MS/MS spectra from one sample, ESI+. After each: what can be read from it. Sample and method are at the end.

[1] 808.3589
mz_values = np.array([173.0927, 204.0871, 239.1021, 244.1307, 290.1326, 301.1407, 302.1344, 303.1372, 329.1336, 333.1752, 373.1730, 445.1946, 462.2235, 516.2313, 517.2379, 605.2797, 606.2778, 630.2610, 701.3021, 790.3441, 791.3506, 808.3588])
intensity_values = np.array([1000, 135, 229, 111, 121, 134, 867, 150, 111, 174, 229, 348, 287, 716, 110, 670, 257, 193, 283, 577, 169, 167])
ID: Tentatively CC(=O)NC1C(O)OC(CO)C(O)C1OC(C)C(=O)NC(C)C(=O)NC(CCC(=O)NC(CCCC(N)C(=O)O)C(=O)NC(C)C(=O)NC(C)C(=O)O)C(=O)O or a related isomer (C32H53N7O17, [M+H]+). Class: Polypeptides. (p = 0.63). Retention 170 s.
Peak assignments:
  173.0927 = C7H13N2O3+
  239.1021 = C11H15N2O4+
  244.1307 = C11H14N7+
  290.1326 = C9H18N6O5+•
  301.1407 = C14H17N6O2+
  302.1344 = C12H20N3O6+
  333.1752 = C11H23N7O5+•
  462.2235 = C23H32N3O7+
  516.2313 = C21H34N5O10+
  790.3441 = C32H52N7O16+ loss of H2O
  808.3588 = C32H54N7O17+ (precursor)
Possible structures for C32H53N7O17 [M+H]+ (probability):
  CC(=O)NC1C(O)OC(CO)C(O)C1OC(C)C(=O)NC(C)C(=O)NC(CCC(=O)NC(CCCC(N)C(=O)O)C(=O)NC(C)C(=O)NC(C)C(=O)O)C(=O)O: 0.63
  something else: 0.37

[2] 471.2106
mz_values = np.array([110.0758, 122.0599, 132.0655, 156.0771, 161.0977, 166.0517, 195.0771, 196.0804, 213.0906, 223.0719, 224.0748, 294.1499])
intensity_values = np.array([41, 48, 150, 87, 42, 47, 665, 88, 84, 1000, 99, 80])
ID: By mass alone: 156.0771 C6H10N3O2+, 132.0655 C5H10NO3+. Formula: undetermined. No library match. Retention 166 s.

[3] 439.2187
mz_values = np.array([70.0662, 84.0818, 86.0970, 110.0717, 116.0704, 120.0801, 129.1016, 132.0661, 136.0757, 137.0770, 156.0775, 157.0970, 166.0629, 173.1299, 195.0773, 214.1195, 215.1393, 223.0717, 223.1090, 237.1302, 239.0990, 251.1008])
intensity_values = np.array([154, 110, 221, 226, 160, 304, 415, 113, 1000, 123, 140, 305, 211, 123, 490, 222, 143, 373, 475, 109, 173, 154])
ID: C20H31N4O7+; most likely C20H30N4O7 as [M+H]+. No structure assigned. Class: Polypeptides. This scan alone may not settle the call. (p = 0.93). Retention 188 s.
Peak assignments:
  86.0970 = C5H12N+
  110.0717 = C5H8N3+
  116.0704 = C5H10NO2+
  120.0801 = C8H10N+
  129.1016 = C6H13N2O+
  132.0661 = C5H10NO3+
  136.0757 = C8H10NO+
  156.0775 = C6H10N3O2+
  157.0970 = C7H13N2O2+
  166.0629 = C9H10O3+•
  195.0773 = C9H11N2O3+
  214.1195 = C9H16N3O3+
  215.1393 = C10H19N2O3+
  223.0717 = C10H11N2O4+
  239.0990 = C6H15N4O6+
Possible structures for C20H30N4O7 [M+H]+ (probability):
  CC(C)CC(N)C(=O)NC(CO)C(=O)NC(Cc1ccc(O)cc1)C(=O)NCC(=O)O (in silico): 0.10
  CCC(C)C(N)C(=O)NC(CO)C(=O)NC(Cc1ccc(O)cc1)C(=O)NCC(=O)O (in silico): 0.05
  something else: 0.85

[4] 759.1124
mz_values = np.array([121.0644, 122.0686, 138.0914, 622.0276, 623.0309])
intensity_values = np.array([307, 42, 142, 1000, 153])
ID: By mass alone: 138.0914 C8H12NO+, 121.0644 C8H9O+. Formula: undetermined. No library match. Retention 25 s.

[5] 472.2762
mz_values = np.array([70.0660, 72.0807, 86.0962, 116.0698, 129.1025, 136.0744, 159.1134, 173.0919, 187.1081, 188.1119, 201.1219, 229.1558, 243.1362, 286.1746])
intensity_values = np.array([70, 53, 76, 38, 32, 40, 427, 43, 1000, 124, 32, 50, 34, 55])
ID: Ion formula probably C21H38N5O7+. (p = 0.53). Retention 198 s.
Peak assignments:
  70.0660 = C4H8N+
  72.0807 = C4H10N+
  86.0962 = C5H12N+
  159.1134 = C7H15N2O2+
  173.0919 = C7H13N2O3+
  187.1081 = C8H15N2O3+

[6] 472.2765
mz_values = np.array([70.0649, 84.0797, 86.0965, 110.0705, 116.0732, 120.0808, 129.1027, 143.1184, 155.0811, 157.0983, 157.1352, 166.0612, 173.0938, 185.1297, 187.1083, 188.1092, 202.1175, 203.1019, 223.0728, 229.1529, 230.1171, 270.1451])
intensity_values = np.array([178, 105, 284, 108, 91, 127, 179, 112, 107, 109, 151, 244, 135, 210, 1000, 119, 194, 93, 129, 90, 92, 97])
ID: C21H38N5O7+; most likely C21H37N5O7 as [M+H]+. No structure assigned. Class: Polypeptides. This scan alone may not settle the call. (p = 0.88). Retention 193 s.
Peak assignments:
  70.0649 = C4H8N+
  86.0965 = C5H12N+
  110.0705 = C5H8N3+
  120.0808 = C8H10N+
  129.1027 = C6H13N2O+
  143.1184 = C7H15N2O+
  155.0811 = C7H11N2O2+
  166.0612 = C7H8N3O2+
  173.0938 = C10H11N3+•
  187.1083 = C8H15N2O3+
  203.1019 = C8H15N2O4+
  230.1171 = C14H16NO2+
  270.1451 = C12H20N3O4+

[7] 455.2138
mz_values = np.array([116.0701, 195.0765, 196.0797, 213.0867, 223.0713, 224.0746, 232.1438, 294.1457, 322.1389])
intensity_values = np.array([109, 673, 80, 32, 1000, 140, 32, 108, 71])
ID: Ion formula probably C20H31N4O8+. This ion alone may not settle the call. (p = 0.52). Retention 186 s.
Peak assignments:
  116.0701 = C5H10NO2+
  195.0765 = C9H11N2O3+
  223.0713 = C10H11N2O4+
  294.1457 = C14H20N3O4+
  322.1389 = C15H20N3O5+

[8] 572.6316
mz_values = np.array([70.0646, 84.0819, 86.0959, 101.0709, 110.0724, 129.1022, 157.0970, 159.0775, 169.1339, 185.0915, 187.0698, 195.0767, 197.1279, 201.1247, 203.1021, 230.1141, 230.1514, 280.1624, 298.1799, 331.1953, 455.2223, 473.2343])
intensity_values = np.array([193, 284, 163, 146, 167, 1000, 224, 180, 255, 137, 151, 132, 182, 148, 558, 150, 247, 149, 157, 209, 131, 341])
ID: By mass alone: 169.1339 C9H17N2O+, 157.0970 C7H13N2O2+, 129.1022 C6H13N2O+, 101.0709 C4H9N2O+, 86.0959 C5H12N+, 70.0646 C4H8N+. Formula: undetermined. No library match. Retention 192 s.

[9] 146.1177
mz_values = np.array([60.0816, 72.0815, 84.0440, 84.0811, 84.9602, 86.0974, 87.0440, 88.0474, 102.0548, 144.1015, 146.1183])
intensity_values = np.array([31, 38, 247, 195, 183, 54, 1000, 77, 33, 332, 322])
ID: Tentatively Acetylcholine, CC(=O)OCC[N+](C)(C)C (C7H16NO2, [M]+). (p = 0.56). Retention 17 s.
Peak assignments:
  84.0440 = C4H6NO+ loss of C3H10O
  84.0811 = C5H10N+ loss of C2H6O2
  86.0974 = C5H12N+ loss of C2H4O2
  87.0440 = C4H7O2+ loss of C3H9N
  146.1183 = C7H16NO2+ (precursor)
Possible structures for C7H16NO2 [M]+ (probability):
  Acetylcholine, CC(=O)OCC[N+](C)(C)C: 0.56
  Deoxycarnitine, C[N+](C)(C)CCCC(=O)O: 0.09
  something else: 0.35

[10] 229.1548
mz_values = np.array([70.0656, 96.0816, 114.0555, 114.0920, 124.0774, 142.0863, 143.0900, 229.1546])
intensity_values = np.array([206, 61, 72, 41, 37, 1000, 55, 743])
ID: Tentatively Tmap, CC(C(=O)N1CCCC1C(=O)[O-])[N+](C)(C)C (C11H21N2O3, [M]+). (p = 0.68). Retention 47 s.
Peak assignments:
  70.0656 = C4H8N+
  96.0816 = C6H10N+
  114.0555 = C5H8NO2+
  114.0920 = C6H12NO+
  142.0863 = C7H12NO2+ loss of C4H9NO
  229.1546 = C11H21N2O3+ (precursor)
Possible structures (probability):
  Tmap, CC(C(=O)N1CCCC1C(=O)[O-])[N+](C)(C)C as [M]+: 0.68
  C[N+](C)(C)CCC(=O)N1CCCC1C(=O)O as [M]+ (in silico): 0.03
  something else: 0.29

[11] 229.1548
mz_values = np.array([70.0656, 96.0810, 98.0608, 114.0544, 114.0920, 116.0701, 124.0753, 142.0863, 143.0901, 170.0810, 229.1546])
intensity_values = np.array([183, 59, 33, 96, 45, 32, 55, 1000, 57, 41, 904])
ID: Tentatively Tmap, CC(C(=O)N1CCCC1C(=O)[O-])[N+](C)(C)C (C11H21N2O3, [M]+). (p = 0.68). Retention 18 s.
Peak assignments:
  70.0656 = C4H8N+
  96.0810 = C6H10N+
  114.0544 = C5H8NO2+
  114.0920 = C6H12NO+
  124.0753 = C7H10NO+
  142.0863 = C7H12NO2+ loss of C4H9NO
  170.0810 = C8H12NO3+ loss of C3H9N
  229.1546 = C11H21N2O3+ (precursor)
Possible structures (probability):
  Tmap, CC(C(=O)N1CCCC1C(=O)[O-])[N+](C)(C)C as [M]+: 0.68
  C[N+](C)(C)CCC(=O)N1CCCC1C(=O)O as [M]+ (in silico): 0.03
  something else: 0.29

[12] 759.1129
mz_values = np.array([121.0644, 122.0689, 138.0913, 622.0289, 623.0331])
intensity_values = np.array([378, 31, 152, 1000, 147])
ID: By mass alone: 138.0913 C8H12NO+, 121.0644 C8H9O+. Formula: undetermined. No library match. Retention 33 s.

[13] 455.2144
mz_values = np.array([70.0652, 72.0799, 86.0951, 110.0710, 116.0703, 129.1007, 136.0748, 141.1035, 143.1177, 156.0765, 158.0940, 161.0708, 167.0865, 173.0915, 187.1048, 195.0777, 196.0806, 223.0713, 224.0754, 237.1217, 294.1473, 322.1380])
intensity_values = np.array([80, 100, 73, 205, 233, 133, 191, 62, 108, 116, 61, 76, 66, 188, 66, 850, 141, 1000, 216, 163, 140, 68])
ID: By mass alone: 173.0915 C7H13N2O3+, 156.0765 C6H10N3O2+, 143.1177 C7H15N2O+, 116.0703 C5H10NO2+, 110.0710 C5H8N3+, 70.0652 C4H8N+. Formula: undetermined. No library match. Retention 185 s.

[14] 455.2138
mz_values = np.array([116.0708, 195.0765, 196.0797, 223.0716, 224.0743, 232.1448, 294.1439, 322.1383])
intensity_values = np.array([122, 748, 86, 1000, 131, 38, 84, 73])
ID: Ion formula probably C20H31N4O8+. This ion alone may not settle the call. (p = 0.54). Retention 194 s.
Peak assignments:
  116.0708 = C5H10NO2+
  195.0765 = C9H11N2O3+
  223.0716 = C10H11N2O4+
  294.1439 = C14H20N3O4+

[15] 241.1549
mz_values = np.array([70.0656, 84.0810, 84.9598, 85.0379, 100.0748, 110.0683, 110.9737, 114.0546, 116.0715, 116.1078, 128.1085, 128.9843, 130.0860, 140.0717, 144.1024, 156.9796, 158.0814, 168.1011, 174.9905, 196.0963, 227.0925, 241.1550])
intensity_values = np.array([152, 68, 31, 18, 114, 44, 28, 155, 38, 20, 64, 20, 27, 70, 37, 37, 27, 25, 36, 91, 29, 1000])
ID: Ion formula probably C12H21N2O3+. This scan alone may not settle the call. (p = 0.78). Retention 28 s.
Peak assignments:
  70.0656 = C4H8N+
  84.0810 = C5H10N+
  100.0748 = C5H10NO+
  114.0546 = C5H8NO2+
  116.0715 = C5H10NO2+
  116.1078 = C6H14NO+
  130.0860 = C6H12NO2+
  144.1024 = C7H14NO2+ loss of C5H7NO
  158.0814 = C7H12NO3+ loss of C5H9N
  168.1011 = C9H14NO2+ loss of C3H7NO
  196.0963 = C10H14NO3+ loss of C2H7N
  241.1550 = C12H21N2O3+ (precursor)

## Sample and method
Organism or sample type: Acinonyx jubatus
MS platform: maXis
Study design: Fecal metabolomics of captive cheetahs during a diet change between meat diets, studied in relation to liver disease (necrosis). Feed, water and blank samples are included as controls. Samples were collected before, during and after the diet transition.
This injection: treatment: diet change to new meat diet; time: DAY 14; material: feces; health: healthy; method: C18 positive ESI maXis
Study: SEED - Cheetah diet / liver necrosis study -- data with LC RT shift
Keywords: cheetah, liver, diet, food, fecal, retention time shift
